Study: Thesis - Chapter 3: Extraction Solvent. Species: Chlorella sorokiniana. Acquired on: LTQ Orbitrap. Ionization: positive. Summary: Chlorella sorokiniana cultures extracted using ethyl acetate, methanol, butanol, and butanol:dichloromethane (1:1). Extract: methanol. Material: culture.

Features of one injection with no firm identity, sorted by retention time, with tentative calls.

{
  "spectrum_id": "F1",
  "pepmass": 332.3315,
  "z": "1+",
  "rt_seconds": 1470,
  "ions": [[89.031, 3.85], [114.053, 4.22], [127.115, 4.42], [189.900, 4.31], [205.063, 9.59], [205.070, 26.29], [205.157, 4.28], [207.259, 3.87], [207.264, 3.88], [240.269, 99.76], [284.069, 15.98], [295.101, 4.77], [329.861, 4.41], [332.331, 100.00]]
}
[M]+ of C23H42N; a weak lead is Benzyl-dimethyl-tetradecylammonium, CCCCCCCCCCCCCC[N+](C)(C)Cc1ccccc1 or something close to it.
Chance of each structure for C23H42N [M]+: Benzyl-dimethyl-tetradecylammonium, CCCCCCCCCCCCCC[N+](C)(C)Cc1ccccc1: 44%; none of these: 56%
Assigned peaks: 332.331 C23H42N+ (precursor); 240.269 C16H34N+

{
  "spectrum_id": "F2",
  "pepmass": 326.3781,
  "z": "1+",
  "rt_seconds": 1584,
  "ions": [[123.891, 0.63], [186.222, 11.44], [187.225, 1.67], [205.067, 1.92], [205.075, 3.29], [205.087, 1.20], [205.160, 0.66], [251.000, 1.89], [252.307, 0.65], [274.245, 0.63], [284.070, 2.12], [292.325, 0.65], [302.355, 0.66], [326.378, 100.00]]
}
[M]+ of C22H48N; a weak lead is Didecyl-dimethylammonium, CCCCCCCCCC[N+](C)(C)CCCCCCCCCC or something close to it.

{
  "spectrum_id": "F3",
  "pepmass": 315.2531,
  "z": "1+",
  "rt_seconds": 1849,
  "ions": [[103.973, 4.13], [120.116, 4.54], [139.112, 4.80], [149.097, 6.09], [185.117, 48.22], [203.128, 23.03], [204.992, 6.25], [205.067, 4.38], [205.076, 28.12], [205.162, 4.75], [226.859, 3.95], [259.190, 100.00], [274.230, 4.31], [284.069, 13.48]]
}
Mass differences fit C4H8 to 259.190. Formula candidates: C18H35O4+ (score 0.43, explains 39%).

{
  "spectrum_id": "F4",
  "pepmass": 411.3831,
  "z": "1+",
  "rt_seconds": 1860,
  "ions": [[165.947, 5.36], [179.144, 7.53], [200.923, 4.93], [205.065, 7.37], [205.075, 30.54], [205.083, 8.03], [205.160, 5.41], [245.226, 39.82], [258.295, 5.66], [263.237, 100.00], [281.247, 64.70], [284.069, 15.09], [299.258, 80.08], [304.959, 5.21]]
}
Ion C26H51O3+, likely [M+H]+ of C26H50O3; structure open. Much of the strong signal is not assigned to this ion.

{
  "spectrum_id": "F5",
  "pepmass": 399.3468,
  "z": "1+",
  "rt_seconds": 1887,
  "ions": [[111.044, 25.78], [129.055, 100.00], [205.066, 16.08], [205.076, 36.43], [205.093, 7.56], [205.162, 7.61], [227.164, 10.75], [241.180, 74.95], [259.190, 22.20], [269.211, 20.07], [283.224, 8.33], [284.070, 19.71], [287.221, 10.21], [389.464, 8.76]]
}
Low-mass fragments fit 129.055 C6H9O3+, 111.044 C6H7O2+.

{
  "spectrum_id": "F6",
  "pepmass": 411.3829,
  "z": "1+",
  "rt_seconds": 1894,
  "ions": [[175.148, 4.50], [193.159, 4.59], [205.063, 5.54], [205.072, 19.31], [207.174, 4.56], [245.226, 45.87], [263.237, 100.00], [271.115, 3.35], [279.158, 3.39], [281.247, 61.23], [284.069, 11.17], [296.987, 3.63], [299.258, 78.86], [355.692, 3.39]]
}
Ion C26H51O3+, likely [M+H]+ of C26H50O3; structure open. Much of the strong signal is not assigned to this ion.

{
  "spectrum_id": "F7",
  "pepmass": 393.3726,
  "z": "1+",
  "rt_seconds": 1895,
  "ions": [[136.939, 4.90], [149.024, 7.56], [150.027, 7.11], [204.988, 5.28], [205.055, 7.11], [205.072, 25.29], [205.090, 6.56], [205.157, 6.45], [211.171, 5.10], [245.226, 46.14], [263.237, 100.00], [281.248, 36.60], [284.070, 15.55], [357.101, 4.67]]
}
Ion C26H49O2+, likely [M+H]+ of C26H48O2; structure open. Likely class: Fatty Acyls.
Chance of each structure for C26H48O2 [M+H]+: octyl (9Z,12Z)-octadeca-9,12-dienoate, CCCCCC=CCC=CCCCCCCCC(=O)OCCCCCCCC: 24%; 2-ethylhexyl (9Z,12Z)-octadeca-9,12-dienoate, CCCCCC=CCC=CCCCCCCCC(=O)OCC(CC)CCCC: 13%; 6-methylheptyl (9Z,12Z)-octadeca-9,12-dienoate, CCCCCC=CCC=CCCCCCCCC(=O)OCCCCCC(C)C: 11%; none of these: 52%
Assigned peaks: 281.248 C18H33O2+; 263.237 C18H31O+

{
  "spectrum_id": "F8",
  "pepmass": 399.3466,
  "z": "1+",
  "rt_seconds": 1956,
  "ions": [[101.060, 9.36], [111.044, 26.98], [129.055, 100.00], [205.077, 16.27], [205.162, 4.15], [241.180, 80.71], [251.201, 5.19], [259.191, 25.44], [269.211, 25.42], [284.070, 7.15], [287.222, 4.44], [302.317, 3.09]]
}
[M+H]+ of C24H46O4; a weak lead is 6-O-(2-ethylhexyl) 1-O-(8-methylnonyl) hexanedioate, CCCCC(CC)COC(=O)CCCCC(=O)OCCCCCCCC(C)C or something close to it. Likely class: Fatty Acyls.
Assigned peaks: 287.222 C16H31O4+; 269.211 C16H29O3+; 259.191 C14H27O4+; 241.180 C14H25O3+; 129.055 C6H9O3+; 111.044 C6H7O2+; 101.060 C5H9O2+

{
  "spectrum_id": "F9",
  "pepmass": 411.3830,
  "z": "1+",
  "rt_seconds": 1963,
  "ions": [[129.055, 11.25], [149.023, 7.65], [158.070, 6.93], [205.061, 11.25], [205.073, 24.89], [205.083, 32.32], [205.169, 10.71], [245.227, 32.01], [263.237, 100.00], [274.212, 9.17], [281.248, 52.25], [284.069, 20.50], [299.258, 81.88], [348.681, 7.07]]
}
Ion C26H51O3+, likely [M+H]+ of C26H50O3; structure open. Much of the strong signal is not assigned to this ion.

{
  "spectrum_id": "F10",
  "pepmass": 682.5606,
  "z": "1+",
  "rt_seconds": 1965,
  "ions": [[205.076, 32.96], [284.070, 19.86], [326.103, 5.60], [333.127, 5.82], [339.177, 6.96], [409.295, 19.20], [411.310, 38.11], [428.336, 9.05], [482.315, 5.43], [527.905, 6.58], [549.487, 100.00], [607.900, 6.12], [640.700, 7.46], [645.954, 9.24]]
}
[M+NH4]+ of C40H72O7; a weak lead is CCCCCCCCC=CCCCCCCCC(=O)OCC(COC(=O)O)OC(=O)CCCCCCCC=CCCCCCCCC or something close to it. Likely class: Glycerolipids.
Assigned peaks: 549.487 C35H65O4+; 428.336 C24H46NO5+; 411.310 C24H43O5+; 409.295 C24H41O5+

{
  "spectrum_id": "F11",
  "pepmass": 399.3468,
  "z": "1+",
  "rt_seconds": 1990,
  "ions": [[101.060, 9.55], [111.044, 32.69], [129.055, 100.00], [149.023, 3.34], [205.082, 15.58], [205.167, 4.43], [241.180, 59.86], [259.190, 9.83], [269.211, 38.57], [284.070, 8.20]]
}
[M+H]+ of C24H46O4; a weak lead is 6-O-(2-ethylhexyl) 1-O-(8-methylnonyl) hexanedioate, CCCCC(CC)COC(=O)CCCCC(=O)OCCCCCCCC(C)C or something close to it. Likely class: Fatty Acyls.
Assigned peaks: 269.211 C16H29O3+; 259.190 C14H27O4+; 241.180 C14H25O3+; 129.055 C6H9O3+; 111.044 C6H7O2+; 101.060 C5H9O2+

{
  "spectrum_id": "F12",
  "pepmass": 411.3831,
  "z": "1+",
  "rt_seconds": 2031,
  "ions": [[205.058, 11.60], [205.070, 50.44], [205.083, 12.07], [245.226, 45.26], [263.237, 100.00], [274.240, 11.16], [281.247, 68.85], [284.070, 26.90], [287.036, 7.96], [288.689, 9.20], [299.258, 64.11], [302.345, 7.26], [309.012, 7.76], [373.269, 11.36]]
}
Ion C26H51O3+, likely [M+H]+ of C26H50O3; structure open. Much of the strong signal is not assigned to this ion.

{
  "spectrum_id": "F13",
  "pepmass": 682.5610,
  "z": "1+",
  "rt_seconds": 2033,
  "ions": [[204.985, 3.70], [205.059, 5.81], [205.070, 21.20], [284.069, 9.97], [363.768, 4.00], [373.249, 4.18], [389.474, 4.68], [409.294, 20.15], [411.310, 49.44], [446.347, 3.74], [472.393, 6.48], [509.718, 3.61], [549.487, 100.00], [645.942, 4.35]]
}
[M+NH4]+ of C40H72O7; a weak lead is CCCCCCCCC=CCCCCCCCC(=O)OCC(COC(=O)O)OC(=O)CCCCCCCC=CCCCCCCCC or something close to it. Likely class: Glycerolipids.
Assigned peaks: 549.487 C35H65O4+; 411.310 C24H43O5+; 409.294 C24H41O5+; 205.070 C8H13O6+

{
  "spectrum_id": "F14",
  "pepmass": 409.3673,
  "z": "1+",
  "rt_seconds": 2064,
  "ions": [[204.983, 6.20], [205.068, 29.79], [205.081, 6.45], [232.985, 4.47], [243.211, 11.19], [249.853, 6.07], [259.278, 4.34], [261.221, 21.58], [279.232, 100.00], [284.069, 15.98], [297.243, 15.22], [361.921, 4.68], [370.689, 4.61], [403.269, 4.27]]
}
Ion C26H49O3+, likely [M+H]+ of C26H48O3; structure open.
Assigned peaks: 297.243 C18H33O3+; 279.232 C18H31O2+

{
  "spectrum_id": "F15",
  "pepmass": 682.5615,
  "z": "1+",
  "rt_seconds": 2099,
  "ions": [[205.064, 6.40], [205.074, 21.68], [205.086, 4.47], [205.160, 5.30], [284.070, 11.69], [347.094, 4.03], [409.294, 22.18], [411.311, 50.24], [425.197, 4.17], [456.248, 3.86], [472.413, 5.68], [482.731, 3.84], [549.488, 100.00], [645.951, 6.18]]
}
[M+NH4]+ of C40H72O7; a weak lead is CCCCCCCCC=CCCCCCCCC(=O)OCC(COC(=O)O)OC(=O)CCCCCCCC=CCCCCCCCC or something close to it. Likely class: Glycerolipids.
Assigned peaks: 549.488 C35H65O4+; 411.311 C24H43O5+; 409.294 C24H41O5+; 205.160 C14H21O+; 205.086 C12H13O3+; 205.064 C15H9O+
